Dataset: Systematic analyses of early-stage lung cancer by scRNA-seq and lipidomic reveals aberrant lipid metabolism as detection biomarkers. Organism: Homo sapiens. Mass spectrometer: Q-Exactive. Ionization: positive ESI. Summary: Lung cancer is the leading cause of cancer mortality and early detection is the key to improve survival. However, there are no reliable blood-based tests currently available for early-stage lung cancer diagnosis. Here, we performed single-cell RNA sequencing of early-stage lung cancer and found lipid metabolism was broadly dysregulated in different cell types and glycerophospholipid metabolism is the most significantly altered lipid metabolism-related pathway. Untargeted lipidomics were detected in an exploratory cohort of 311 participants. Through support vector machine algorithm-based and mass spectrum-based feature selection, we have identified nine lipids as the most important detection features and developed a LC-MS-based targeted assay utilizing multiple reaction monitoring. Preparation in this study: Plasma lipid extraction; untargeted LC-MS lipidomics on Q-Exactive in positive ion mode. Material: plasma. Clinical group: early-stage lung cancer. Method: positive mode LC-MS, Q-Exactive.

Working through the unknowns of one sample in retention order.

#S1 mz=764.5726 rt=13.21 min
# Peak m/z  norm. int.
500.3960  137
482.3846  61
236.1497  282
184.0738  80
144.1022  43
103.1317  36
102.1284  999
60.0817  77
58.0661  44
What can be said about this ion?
Small ions: 102.1284 C6H16N+, 60.0817 C3H10N+.

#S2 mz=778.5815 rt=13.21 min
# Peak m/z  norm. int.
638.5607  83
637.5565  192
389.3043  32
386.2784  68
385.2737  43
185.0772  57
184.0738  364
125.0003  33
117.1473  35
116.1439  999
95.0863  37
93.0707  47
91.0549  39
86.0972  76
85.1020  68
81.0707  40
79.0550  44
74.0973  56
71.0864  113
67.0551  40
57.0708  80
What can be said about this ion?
Tentative composition C45H81NO7P+. A better scan would help confirm this. Confidence 0.57.
Peak formulas, by exact mass: 116.1439 = C7H18N+; 93.0707 = C7H9+; 86.0972 = C5H12N+; 85.1020 = C6H13+; 79.0550 = C6H7+; 74.0973 = C4H12N+; 71.0864 = C5H11+; 67.0551 = C5H7+; 57.0708 = C4H9+

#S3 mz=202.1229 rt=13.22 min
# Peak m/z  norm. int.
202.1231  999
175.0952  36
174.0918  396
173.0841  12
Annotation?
[M+H]+ of C13H15NO; best candidate, uncertain: 6-ethoxy-2,4-dimethylquinoline, CCOc1ccc2nc(C)cc(C)c2c1. Confidence 0.66.
Chance of each structure for C13H15NO [M+H]+: 0.66 6-ethoxy-2,4-dimethylquinoline, CCOc1ccc2nc(C)cc(C)c2c1; 0.34 something else
Peak formulas, by exact mass: 202.1231 = C13H16NO+ (precursor); 174.0918 = C11H12NO+ loss of C2H4

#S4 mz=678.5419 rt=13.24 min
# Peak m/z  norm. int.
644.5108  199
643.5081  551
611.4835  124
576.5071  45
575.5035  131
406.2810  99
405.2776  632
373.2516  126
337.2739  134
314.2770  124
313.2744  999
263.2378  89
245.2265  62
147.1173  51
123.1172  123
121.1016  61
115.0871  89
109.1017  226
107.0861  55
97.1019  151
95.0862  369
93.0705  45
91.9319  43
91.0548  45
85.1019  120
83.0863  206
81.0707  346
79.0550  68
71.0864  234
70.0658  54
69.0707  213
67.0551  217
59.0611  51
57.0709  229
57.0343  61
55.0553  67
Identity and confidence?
Candidate ion formulas, none certain: C44H72NO4+ (score 0.11, explains 93%). Neutral losses: H2O + NH3 to 643.5081. Small ions: 147.1173 C11H15+, 123.1172 C9H15+, 121.1016 C9H13+, 115.0871 C5H11N2O+, 109.1017 C8H13+, 107.0861 C8H11+, 97.1019 C7H13+, 95.0862 C7H11+, 85.1019 C6H13+, 83.0863 C6H11+, 81.0707 C6H9+, 79.0550 C6H7+, 71.0864 C5H11+, 70.0658 C4H8N+, 69.0707 C5H9+, 67.0551 C5H7+, 59.0611 C2H7N2+, 57.0709 C4H9+, 57.0343 C3H5O+, 55.0553 C4H7+.

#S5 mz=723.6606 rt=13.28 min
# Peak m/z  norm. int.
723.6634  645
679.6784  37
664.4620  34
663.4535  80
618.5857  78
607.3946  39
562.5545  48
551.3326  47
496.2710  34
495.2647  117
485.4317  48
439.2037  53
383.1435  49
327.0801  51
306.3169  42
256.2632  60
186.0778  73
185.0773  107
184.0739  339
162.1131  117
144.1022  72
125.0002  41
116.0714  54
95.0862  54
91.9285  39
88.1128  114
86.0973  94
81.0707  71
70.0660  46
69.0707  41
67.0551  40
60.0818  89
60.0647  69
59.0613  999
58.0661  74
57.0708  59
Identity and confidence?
Small ions: 116.0714 C5H10NO2+, 95.0862 C7H11+, 88.1128 C5H14N+, 86.0973 C5H12N+, 81.0707 C6H9+, 60.0818 C3H10N+, 59.0613 C2H7N2+, 58.0661 C3H8N+, 57.0708 C4H9+.

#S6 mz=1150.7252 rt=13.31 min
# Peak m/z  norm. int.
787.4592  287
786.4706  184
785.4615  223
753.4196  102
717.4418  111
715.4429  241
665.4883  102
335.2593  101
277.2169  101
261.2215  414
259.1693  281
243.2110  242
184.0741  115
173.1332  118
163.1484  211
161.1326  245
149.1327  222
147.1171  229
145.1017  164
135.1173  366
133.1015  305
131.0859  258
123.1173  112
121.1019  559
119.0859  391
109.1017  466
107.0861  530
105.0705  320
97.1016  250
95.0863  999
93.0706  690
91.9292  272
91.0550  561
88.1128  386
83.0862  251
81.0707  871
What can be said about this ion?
Small ions: 173.1332 C13H17+, 145.1017 C11H13+, 135.1173 C10H15+, 131.0859 C10H11+, 123.1173 C9H15+, 121.1019 C9H13+, 119.0859 C9H11+, 109.1017 C8H13+, 107.0861 C8H11+, 105.0705 C8H9+, 97.1016 C7H13+, 95.0863 C7H11+, 93.0706 C7H9+, 91.0550 C7H7+, 88.1128 C5H14N+, 83.0862 C6H11+, 81.0707 C6H9+. Possible markers: 91.0550 (benzyl or tropylium).

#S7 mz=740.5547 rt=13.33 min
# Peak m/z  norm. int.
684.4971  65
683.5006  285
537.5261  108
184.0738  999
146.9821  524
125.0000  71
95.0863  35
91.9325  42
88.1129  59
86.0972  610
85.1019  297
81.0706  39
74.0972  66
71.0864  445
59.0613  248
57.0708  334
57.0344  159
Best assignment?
Tentative composition C40H80NNaO7P+. Another ion of the same compound would help confirm this. Confidence 0.84.
Peak formulas, by exact mass: 684.4971 = C36H72NNaO7P+ loss of C4H8; 683.5006 = C37H73NaO7P+ loss of C3H7N; 537.5261 = C35H69O3+; 146.9821 = C2H5NaO4P+; 88.1129 = C5H14N+; 86.0972 = C5H12N+; 85.1019 = C6H13+; 74.0972 = C4H12N+; 71.0864 = C5H11+; 57.0708 = C4H9+; 57.0344 = C3H5O+

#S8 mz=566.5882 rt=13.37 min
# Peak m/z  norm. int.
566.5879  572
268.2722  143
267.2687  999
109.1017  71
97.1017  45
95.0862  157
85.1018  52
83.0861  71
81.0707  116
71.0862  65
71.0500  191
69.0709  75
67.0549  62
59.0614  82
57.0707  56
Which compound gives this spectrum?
Candidate ion formulas, none certain: C37H76NO2+ (score 0.66, explains 84%). Top candidate: [M+H]+ of C37H75NO2. Assuming C37H76NO2+: main product ions: 267.2687 C18H35O+, 109.1017 C8H13+, 97.1017 C7H13+, 95.0862 C7H11+, 85.1018 C6H13+, 83.0861 C6H11+, 81.0707 C6H9+, 71.0862 C5H11+, 71.0500 C4H7O+, 69.0709 C5H9+, 67.0549 C5H7+, 57.0707 C4H9+.

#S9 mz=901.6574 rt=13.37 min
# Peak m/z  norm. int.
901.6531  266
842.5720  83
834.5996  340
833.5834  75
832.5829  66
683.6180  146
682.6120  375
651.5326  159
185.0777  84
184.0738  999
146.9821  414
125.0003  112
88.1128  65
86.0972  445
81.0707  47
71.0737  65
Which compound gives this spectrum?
Small ions: 88.1128 C5H14N+, 86.0972 C5H12N+.

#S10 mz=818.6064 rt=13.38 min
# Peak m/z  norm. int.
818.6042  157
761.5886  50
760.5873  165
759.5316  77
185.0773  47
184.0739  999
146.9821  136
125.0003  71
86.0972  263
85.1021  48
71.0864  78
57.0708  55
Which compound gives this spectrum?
Likely formula C48H84NO7P ([M+H]+, ion C48H85NO7P+). Confidence 0.86.
Peak formulas, by exact mass: 818.6042 = C48H85NO7P+ (precursor); 759.5316 = C45H76O7P+ loss of C3H9N; 125.0003 = C2H6O4P+; 86.0972 = C5H12N+; 85.1021 = C6H13+; 71.0864 = C5H11+; 57.0708 = C4H9+

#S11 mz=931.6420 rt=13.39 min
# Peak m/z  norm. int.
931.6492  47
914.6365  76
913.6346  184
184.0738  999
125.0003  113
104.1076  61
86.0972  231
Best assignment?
Neutral losses: H2O to 913.6346. Small ions: 104.1076 C5H14NO+, 86.0972 C5H12N+.

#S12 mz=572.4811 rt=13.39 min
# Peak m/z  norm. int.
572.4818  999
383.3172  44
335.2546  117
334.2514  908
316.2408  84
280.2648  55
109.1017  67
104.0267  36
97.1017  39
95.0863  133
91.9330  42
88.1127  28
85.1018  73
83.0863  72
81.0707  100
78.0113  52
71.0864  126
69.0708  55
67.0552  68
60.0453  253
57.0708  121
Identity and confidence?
Candidate ion formulas, none certain: C33H67NO4P+ (score 0.20, explains 91%). Small ions: 109.1017 C8H13+, 95.0863 C7H11+, 85.1018 C6H13+, 83.0863 C6H11+, 81.0707 C6H9+, 71.0864 C5H11+, 69.0708 C5H9+, 67.0552 C5H7+, 60.0453 C2H6NO+, 57.0708 C4H9+.

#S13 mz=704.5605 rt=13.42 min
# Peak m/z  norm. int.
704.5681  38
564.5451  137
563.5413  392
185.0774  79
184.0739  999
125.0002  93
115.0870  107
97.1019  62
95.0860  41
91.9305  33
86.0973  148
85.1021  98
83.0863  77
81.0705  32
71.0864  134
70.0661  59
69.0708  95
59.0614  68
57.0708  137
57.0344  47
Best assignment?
Tentative composition C39H79NO7P+. Class: Glycerophospholipids. Confidence 0.74.
Peak formulas, by exact mass: 704.5681 = C39H79NO7P+ (precursor); 563.5413 = C37H71O3+; 125.0002 = C2H6O4P+; 97.1019 = C7H13+; 95.0860 = C7H11+; 86.0973 = C5H12N+; 85.1021 = C6H13+; 83.0863 = C6H11+; 71.0864 = C5H11+; 70.0661 = C4H8N+; 69.0708 = C5H9+; 57.0708 = C4H9+; 57.0344 = C3H5O+

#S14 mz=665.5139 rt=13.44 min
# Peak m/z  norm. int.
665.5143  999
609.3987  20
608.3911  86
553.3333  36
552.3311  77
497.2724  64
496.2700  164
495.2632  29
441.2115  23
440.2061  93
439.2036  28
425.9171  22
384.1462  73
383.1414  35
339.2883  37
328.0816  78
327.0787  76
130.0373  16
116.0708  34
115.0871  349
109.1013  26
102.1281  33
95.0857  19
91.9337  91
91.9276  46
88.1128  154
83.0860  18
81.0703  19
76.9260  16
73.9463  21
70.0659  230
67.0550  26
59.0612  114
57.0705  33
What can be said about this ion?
Small ions: 116.0708 C5H10NO2+, 115.0871 C5H11N2O+, 102.1281 C6H16N+, 95.0857 C7H11+, 88.1128 C5H14N+, 83.0860 C6H11+, 81.0703 C6H9+, 70.0659 C4H8N+, 67.0550 C5H7+, 59.0612 C2H7N2+, 57.0705 C4H9+. Possible markers: 70.0659 (proline immonium).

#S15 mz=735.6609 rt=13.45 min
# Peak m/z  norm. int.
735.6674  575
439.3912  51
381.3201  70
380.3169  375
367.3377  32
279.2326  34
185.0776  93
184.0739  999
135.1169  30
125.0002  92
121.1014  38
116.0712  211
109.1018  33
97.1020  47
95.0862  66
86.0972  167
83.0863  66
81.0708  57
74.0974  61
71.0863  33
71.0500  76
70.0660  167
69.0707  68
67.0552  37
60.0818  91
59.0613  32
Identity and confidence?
Small ions: 116.0712 C5H10NO2+, 95.0862 C7H11+, 86.0972 C5H12N+, 83.0863 C6H11+, 81.0708 C6H9+, 74.0974 C4H12N+, 70.0660 C4H8N+, 69.0707 C5H9+, 60.0818 C3H10N+. Possible markers: 70.0660 (proline immonium).

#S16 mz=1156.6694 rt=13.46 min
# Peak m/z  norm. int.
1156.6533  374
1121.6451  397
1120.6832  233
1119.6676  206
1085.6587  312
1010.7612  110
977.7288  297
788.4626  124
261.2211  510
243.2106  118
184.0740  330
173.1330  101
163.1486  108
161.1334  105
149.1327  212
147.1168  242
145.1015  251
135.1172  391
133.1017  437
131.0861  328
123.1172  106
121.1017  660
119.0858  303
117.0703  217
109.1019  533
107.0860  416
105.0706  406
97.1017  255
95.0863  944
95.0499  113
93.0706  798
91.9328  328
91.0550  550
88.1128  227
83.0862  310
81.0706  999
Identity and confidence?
Small ions: 161.1334 C12H17+, 135.1172 C10H15+, 133.1017 C10H13+, 131.0861 C10H11+, 123.1172 C9H15+, 121.1017 C9H13+, 119.0858 C9H11+, 117.0703 C9H9+, 109.1019 C8H13+, 107.0860 C8H11+, 105.0706 C8H9+, 97.1017 C7H13+, 95.0863 C7H11+, 93.0706 C7H9+, 91.0550 C7H7+, 88.1128 C5H14N+, 83.0862 C6H11+, 81.0706 C6H9+. Possible markers: 91.0550 (benzyl or tropylium).
